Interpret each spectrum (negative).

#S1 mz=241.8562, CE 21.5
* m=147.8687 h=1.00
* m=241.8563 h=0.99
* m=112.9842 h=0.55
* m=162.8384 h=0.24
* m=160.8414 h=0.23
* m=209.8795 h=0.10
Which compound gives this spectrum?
Reads as inorganic or metal-containing ion. A better scan would help confirm this. (p = 0.78). Eluted at 31.5 min.

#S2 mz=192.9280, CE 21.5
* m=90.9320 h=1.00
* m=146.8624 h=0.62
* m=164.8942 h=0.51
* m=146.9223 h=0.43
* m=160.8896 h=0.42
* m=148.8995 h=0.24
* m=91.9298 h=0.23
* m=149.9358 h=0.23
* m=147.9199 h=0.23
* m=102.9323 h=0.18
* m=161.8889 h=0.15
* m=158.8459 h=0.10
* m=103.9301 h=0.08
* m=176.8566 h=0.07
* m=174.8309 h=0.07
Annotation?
Reads as inorganic or metal-containing ion. (p = 0.80). Eluted at 31.5 min.

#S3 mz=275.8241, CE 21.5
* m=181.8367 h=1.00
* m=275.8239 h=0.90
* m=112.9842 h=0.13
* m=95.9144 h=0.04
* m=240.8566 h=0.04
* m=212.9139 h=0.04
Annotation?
Reads as inorganic or metal-containing ion. A better scan would help confirm this. (p = 0.78). Eluted at 31.5 min.

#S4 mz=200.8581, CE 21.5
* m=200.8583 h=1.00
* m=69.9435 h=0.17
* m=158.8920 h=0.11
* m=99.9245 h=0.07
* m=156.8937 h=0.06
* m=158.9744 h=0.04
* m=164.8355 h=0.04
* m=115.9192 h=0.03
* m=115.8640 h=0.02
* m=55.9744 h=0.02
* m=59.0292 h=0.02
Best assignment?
Reads as inorganic or metal-containing ion. (p = 0.80). Eluted at 31.5 min.

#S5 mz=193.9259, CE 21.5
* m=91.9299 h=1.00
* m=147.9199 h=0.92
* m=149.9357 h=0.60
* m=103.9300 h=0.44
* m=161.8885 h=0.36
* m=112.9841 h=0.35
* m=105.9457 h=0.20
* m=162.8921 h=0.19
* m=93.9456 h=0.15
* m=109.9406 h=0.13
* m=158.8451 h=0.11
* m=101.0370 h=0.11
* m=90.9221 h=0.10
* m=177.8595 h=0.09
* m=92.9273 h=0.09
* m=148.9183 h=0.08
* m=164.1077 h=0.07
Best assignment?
Reads as inorganic or metal-containing ion. (p = 0.80). Eluted at 31.5 min.

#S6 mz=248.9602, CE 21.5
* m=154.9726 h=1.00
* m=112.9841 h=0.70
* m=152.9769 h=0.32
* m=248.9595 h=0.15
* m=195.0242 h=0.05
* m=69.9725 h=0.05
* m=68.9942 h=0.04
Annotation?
Reads as inorganic or metal-containing ion. (p = 0.80). Eluted at 31.5 min.

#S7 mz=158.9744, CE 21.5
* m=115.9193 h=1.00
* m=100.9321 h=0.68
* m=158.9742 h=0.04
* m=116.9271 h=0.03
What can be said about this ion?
Reads as inorganic or metal-containing ion. (p = 0.80). Eluted at 31.5 min.

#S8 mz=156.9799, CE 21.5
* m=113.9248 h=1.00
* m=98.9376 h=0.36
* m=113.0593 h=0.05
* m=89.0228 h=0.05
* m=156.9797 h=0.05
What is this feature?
Reads as inorganic or metal-containing ion. (p = 0.80). Eluted at 31.5 min.

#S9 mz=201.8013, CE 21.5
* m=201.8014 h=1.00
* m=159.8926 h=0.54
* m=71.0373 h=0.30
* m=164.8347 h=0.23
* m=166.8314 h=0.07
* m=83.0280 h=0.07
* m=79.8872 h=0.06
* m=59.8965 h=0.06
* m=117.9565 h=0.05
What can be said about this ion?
Reads as inorganic or metal-containing ion. (p = 0.80) The spectrum may be mixed. Eluted at 31.5 min.

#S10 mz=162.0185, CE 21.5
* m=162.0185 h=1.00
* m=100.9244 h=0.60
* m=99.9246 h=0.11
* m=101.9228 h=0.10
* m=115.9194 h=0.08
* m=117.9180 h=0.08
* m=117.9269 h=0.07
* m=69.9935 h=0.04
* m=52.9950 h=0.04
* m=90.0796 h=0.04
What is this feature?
Reads as inorganic or metal-containing ion. (p = 0.80) The spectrum may be mixed. Eluted at 31.5 min.

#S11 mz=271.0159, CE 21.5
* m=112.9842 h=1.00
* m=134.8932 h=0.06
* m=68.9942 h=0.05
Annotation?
Reads as inorganic or metal-containing ion. (p = 0.80). Eluted at 31.5 min.

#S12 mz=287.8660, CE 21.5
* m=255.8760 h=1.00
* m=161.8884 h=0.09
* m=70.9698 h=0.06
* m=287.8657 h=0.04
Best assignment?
Reads as inorganic or metal-containing ion. A better scan would help confirm this. (p = 0.78). Eluted at 31.5 min.

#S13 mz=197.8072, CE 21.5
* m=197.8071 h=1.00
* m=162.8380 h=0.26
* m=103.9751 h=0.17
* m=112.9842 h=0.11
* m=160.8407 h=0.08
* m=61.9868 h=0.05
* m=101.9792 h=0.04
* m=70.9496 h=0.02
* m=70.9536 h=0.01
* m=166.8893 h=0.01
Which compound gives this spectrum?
Reads as inorganic or metal-containing ion. (p = 0.80). Eluted at 31.5 min.

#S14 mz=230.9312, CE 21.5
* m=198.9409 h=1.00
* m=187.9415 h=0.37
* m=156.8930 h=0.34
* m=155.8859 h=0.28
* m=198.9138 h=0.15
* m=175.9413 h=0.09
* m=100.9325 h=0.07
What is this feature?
Reads as inorganic or metal-containing ion. (p = 0.80). Eluted at 31.5 min.

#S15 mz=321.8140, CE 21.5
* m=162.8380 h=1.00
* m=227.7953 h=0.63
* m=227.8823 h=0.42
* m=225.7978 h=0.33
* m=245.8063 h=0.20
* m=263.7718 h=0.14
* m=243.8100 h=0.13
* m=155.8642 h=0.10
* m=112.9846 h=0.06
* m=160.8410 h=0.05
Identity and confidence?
Reads as inorganic or metal-containing ion. (p = 0.80). Eluted at 31.5 min.

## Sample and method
Sample origin: Solanum lycopersicum
MS platform: Thermo Q Exactive Plus Orbitrap
Sample: extract: isopropanol/chloroform/methanol lipid extraction; method: C30 reversed phase, negative mode; strain: Moneymaker; treatment: hypoxia (48 h waterlogging); material: roots; chromatography: Reversed phase; Thermo Accucore C30 (150 x 2.1mm,2.6um)
Title: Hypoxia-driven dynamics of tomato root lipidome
